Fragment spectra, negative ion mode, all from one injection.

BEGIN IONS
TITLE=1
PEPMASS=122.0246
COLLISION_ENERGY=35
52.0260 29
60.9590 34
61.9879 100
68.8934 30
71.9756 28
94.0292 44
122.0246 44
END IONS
Best ion formula, uncertain: C6H4NO2-. A better scan would help confirm this. Some main peaks are unassigned, so the spectrum may be mixed. Retention time: 13.8 min.

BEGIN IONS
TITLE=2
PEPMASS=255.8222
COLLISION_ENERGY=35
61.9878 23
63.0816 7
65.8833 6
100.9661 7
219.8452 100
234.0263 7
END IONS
Likely inorganic or metal-containing ion. (p = 0.65). Retention time: 13.9 min.

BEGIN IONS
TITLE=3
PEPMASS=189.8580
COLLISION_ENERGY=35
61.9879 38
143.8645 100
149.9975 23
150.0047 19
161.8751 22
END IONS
Likely inorganic or metal-containing ion. A better scan would help confirm this. (p = 0.78). Retention time: 13.9 min.

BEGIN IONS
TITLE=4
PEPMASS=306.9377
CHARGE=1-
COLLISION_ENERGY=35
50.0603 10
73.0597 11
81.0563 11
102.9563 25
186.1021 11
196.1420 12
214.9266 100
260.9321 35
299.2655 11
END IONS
Likely inorganic or metal-containing ion. (p = 0.80). Retention time: 13.9 min.

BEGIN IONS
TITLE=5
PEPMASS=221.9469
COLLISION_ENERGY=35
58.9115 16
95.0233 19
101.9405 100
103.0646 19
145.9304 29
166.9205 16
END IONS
Likely inorganic or metal-containing ion. (p = 0.65). Retention time: 13.9 min.

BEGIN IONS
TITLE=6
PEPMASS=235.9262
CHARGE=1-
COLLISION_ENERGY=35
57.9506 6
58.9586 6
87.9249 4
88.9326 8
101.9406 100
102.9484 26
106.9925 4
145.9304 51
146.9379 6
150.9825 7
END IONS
Likely inorganic or metal-containing ion. (p = 0.80). Retention time: 13.9 min.

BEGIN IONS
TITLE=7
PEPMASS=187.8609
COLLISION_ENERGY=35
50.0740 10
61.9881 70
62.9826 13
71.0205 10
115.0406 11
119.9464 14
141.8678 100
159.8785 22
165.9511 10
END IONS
Likely inorganic or metal-containing ion. A better scan would help confirm this. (p = 0.78). Retention time: 13.9 min.

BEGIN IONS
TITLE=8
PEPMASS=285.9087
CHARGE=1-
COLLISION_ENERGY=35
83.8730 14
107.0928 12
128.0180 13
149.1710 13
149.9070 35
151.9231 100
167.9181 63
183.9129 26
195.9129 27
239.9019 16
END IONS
Likely inorganic or metal-containing ion. (p = 0.80). Retention time: 13.9 min.

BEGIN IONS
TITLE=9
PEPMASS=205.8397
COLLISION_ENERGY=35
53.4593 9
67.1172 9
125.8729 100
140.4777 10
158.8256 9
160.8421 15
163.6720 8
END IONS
Likely inorganic or metal-containing ion. A better scan would help confirm this. (p = 0.78). Retention time: 13.9 min.

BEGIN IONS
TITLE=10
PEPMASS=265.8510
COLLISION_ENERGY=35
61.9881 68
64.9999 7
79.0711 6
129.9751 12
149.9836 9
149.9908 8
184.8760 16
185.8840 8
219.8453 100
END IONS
Likely inorganic or metal-containing ion. (p = 0.80). Retention time: 13.9 min.

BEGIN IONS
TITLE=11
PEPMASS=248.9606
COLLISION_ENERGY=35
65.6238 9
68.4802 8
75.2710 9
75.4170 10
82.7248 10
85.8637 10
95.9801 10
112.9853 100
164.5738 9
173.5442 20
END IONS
Likely inorganic or metal-containing ion. A better scan would help confirm this. (p = 0.78). Retention time: 14.0 min.

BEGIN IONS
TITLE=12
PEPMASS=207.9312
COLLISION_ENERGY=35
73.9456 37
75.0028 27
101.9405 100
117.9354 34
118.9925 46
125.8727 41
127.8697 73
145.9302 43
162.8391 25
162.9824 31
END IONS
Likely inorganic or metal-containing ion. (p = 0.80). Retention time: 14.0 min.

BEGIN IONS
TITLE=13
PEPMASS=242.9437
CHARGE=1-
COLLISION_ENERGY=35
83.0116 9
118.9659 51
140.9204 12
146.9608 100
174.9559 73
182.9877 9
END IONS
Likely inorganic or metal-containing ion. A better scan would help confirm this. (p = 0.78). Retention time: 14.0 min.

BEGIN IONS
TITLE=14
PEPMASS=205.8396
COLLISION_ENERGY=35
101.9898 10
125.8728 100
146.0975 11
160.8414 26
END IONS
Likely inorganic or metal-containing ion. (p = 0.65). Retention time: 14.0 min.

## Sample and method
Species: Vibrio cholerae
MS platform: Thermo Fusion Orbitrap
Study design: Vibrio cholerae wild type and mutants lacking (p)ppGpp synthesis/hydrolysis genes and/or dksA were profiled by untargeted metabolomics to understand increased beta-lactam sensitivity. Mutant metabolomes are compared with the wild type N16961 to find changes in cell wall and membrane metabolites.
Method: rp neg
Material: bacterial cells
Strain: N16961 background
Run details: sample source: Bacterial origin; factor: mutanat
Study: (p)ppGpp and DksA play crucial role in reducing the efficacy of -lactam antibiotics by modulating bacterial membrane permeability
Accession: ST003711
